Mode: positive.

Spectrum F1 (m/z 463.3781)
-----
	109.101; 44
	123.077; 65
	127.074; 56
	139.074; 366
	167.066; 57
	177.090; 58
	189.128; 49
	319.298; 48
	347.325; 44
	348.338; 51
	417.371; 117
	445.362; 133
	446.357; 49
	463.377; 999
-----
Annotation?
Tentative composition C29H51O4+. Estimated probability 0.59. Elutes at 11.9 min.
Candidates for C29H50O4 [M+H]+, with the chance of each: Alpha-Tocospiro A, CC(=O)C1(O)C(C)=C(C)C(=O)C12CCC(C)(CCCC(C)CCCC(C)CCCC(C)C)O2 (0.14); (3beta,22R,23R,24S)-3,22,23-Trihydroxystigmastan-6-one, CCC(C(C)C)C(O)C(O)C(C)C1CCC2C3CC(=O)C4CC(O)CCC4(C)C3CCC12C (0.12); CC1=C2CCC(C)(CCCC(C)CCCC(C)CCCC(C)C)OC23OC3(C)C(C)(O)C1=O (0.04); not listed (0.70)
Assigned peaks: 109.101: C8H13+; 127.074: C7H11O2+; 139.074: C8H11O2+; 177.090: C11H13O2+; 189.128: C13H17O+; 319.298: C22H39O+; 347.325: C24H43O+; 417.371: C28H49O2+ loss of CH2O2; 445.362: C29H49O3+ loss of H2O; 463.377: precursor

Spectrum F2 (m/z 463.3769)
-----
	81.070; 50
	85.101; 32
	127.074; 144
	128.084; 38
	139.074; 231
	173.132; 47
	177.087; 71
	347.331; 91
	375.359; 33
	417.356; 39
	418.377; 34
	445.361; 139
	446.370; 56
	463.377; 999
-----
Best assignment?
Tentative composition C29H51O4+. This scan alone may not settle the call. Estimated probability 0.89. Elutes at 11.9 min.
Candidates for C29H50O4 [M+H]+, with the chance of each: Alpha-Tocospiro A, CC(=O)C1(O)C(C)=C(C)C(=O)C12CCC(C)(CCCC(C)CCCC(C)CCCC(C)C)O2 (0.12); CC1=C2CCC(C)(CCCC(C)CCCC(C)CCCC(C)C)OC23OC3(C)C(C)(O)C1=O (0.05); (3beta,22R,23R,24S)-3,22,23-Trihydroxystigmastan-6-one, CCC(C(C)C)C(O)C(O)C(C)C1CCC2C3CC(=O)C4CC(O)CCC4(C)C3CCC12C (0.05); CC(C)C(O)CCC(C)C1CCC2C3C(O)CC4CC5(CCC4(C)C3CCC12C)OCCO5 (0.03); not listed (0.75)
Assigned peaks: 81.070: C6H9+; 85.101: C6H13+; 127.074: C7H11O2+; 139.074: C8H11O2+; 173.132: C13H17+; 347.331: C24H43O+; 375.359: C26H47O+ loss of C3H4O3; 445.361: C29H49O3+ loss of H2O; 463.377: precursor

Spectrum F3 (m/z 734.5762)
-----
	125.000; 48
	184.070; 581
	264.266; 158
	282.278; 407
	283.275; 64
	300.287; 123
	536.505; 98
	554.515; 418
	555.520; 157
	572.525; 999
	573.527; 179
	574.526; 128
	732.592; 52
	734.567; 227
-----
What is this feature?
Precursor loses C6H10O5 to 572.525, C6H12O6 to 554.515. Formula: undetermined. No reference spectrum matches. Elutes at 11.9 min.

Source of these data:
Species: Mus musculus
MS platform: maXis
Preparation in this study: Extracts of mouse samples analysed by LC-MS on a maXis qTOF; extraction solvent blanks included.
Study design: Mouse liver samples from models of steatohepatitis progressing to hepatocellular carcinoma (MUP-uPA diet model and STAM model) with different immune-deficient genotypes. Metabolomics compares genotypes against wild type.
Genotype: wild type
Model: MUP-uPA
Dataset: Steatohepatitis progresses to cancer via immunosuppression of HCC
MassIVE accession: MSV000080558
